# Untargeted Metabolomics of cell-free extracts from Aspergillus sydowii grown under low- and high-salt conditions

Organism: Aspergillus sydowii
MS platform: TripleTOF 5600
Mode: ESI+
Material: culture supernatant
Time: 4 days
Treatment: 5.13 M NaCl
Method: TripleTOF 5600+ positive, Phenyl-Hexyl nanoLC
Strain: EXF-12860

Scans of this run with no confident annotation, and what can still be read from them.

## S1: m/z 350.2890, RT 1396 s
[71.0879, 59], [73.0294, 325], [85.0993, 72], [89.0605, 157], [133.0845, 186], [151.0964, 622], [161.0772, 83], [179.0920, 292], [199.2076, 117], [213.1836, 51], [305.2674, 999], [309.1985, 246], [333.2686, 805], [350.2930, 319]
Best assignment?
Mass differences fit CH3NO to 305.2674. By mass alone: 89.0605 C4H9O2+, 73.0294 C3H5O2+. No formula scored well. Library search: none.

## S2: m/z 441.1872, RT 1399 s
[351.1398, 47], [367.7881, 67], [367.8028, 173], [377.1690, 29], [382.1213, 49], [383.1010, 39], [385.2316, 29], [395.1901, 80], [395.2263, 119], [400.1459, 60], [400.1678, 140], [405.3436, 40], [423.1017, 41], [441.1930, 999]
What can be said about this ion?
Mass differences fit CH2O2 + H2O to 377.1690. No formula scored well. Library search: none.

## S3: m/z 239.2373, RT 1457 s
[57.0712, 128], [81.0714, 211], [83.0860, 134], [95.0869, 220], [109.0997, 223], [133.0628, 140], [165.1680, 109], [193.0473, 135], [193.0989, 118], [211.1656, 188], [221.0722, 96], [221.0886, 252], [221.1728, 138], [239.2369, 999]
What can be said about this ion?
Ion formula C16H31O+; adduct and structure open.

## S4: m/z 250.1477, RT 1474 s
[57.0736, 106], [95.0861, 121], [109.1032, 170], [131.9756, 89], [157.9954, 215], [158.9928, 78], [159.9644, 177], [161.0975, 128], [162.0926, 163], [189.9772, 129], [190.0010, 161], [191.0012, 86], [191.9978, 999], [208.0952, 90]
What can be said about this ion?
No formula scored well. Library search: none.

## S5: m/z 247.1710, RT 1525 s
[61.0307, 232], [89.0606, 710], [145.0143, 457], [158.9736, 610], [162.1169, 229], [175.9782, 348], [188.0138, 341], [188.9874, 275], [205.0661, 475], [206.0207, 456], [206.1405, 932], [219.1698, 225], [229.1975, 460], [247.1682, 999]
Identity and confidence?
By mass alone: 89.0606 C4H9O2+. No formula scored well. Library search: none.

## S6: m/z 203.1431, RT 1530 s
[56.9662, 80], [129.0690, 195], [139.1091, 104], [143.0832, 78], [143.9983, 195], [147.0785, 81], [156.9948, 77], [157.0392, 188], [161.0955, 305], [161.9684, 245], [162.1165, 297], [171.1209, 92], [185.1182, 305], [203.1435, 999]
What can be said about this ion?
Tentative composition C14H19O+.

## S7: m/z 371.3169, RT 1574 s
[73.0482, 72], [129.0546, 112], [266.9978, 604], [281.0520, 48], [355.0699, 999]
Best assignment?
Ion formula C22H43O4+; adduct and structure open. Another ion of the same compound would help confirm this. Some main peaks are unassigned, so the spectrum may be mixed.

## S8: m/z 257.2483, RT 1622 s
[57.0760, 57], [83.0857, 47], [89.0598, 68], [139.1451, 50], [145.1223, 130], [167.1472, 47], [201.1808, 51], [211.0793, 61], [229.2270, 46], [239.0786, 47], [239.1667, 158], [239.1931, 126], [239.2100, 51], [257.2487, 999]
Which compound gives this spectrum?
Tentative composition C16H33O2+.
